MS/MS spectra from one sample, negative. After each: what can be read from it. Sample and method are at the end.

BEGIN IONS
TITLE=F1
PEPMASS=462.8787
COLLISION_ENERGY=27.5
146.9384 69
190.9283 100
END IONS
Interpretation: Likely inorganic or metal-containing ion. Confidence 0.80.

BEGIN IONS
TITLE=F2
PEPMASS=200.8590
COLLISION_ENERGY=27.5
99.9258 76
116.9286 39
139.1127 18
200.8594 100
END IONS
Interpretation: Likely inorganic or metal-containing ion. Confidence 0.80.

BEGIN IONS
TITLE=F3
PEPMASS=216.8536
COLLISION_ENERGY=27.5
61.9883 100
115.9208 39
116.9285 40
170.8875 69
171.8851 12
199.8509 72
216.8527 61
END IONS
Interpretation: Likely inorganic or metal-containing ion. Confidence 0.65.

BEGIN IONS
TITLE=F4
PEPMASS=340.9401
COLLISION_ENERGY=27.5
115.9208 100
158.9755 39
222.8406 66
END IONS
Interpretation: Likely inorganic or metal-containing ion. Confidence 0.80.

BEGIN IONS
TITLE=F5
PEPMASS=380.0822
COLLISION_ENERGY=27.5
68.9957 34 CF3-
112.9855 100 C2F3O2-
END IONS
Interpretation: Ion C12H13F3N5O6-, likely [M+CF3COO]- of C10H13N5O4; structure open. This ion alone may not settle the call. Confidence 0.91.

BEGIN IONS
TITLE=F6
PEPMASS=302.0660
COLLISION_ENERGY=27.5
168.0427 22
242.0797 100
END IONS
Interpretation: Ion formula C10H13ClN5O4-; adduct and structure open. This ion alone may not settle the call.

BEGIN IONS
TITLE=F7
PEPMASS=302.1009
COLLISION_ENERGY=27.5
168.0425 20 C4H11NO4P- (C5H10O4 lost)
242.0798 100 C7H17NO6P- (C2H4O2 lost)
END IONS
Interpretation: [M+HCOO]- of C8H20NO6P, probably Glycero-3-phosphocholine, C[N+](C)(C)CCOP(=O)([O-])OCC(O)CO. Confidence 0.74.
Ranked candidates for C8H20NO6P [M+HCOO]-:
- Glycero-3-phosphocholine, C[N+](C)(C)CCOP(=O)([O-])OCC(O)CO 0.74
- none of these 0.26

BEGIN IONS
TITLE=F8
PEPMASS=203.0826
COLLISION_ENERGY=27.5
61.9882 11
72.0091 15 C2H2NO2- (C9H9N lost)
74.0247 18 C2H4NO2- (C9H7N lost)
116.0506 57 C8H6N- (C3H5NO2 lost)
116.9285 10
117.9287 7
135.0313 100
142.0663 16 C10H8N- (CH3NO2 lost)
159.0926 15 C10H11N2- (CO2 lost)
160.8927 8
203.0826 33 C11H11N2O2- precursor
END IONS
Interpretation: Ion formula C11H11N2O2-; adduct and structure open. Confidence 1.00.

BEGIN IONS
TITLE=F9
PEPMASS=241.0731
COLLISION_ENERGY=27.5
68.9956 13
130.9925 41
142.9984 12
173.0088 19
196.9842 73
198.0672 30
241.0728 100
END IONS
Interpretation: Best ion formula, uncertain: C12H9N4O2-.

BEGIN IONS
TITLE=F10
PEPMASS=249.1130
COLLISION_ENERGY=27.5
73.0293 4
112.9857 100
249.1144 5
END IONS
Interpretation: Best ion formula, uncertain: C14H17O4-. Much of the strong signal is not assigned to this ion.

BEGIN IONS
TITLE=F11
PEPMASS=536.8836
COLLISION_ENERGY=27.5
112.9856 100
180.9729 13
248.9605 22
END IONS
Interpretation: Likely inorganic or metal-containing ion. Confidence 0.80.

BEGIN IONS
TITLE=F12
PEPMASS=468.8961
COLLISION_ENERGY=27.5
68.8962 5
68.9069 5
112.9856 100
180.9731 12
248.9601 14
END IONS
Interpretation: Likely salt cluster ion: C7H3O10F6Na3K-. Confidence 0.67.

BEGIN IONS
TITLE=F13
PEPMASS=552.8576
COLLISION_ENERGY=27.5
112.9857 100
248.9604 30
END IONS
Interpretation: Likely inorganic or metal-containing ion. Confidence 0.80.

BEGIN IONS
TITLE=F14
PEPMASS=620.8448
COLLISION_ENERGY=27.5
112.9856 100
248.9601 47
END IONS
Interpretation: Likely inorganic or metal-containing ion. Confidence 0.80.

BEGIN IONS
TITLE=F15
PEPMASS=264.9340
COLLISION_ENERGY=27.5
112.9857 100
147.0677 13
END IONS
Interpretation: Likely inorganic or metal-containing ion. Confidence 0.80.

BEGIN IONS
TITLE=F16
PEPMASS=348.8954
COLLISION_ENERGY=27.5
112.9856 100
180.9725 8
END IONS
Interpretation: Likely salt cluster ion: C5H3O8F3NaK2-. Confidence 0.91.

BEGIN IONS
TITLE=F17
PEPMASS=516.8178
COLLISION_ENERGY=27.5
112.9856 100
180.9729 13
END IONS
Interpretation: Likely inorganic or metal-containing ion. Confidence 0.80.

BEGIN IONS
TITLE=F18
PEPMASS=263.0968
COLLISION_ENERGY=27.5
147.0676 100 C7H7N4- (C5H8OS lost)
233.0864 17 C11H13N4S- (CH2O lost)
END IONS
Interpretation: Ion C12H15N4OS-, likely [M-H]- of C12H16N4OS; structure open. Confidence 0.97.

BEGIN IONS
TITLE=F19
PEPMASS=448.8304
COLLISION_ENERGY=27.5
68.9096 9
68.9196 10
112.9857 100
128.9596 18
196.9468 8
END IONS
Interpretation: Likely inorganic or metal-containing ion. Confidence 0.80.
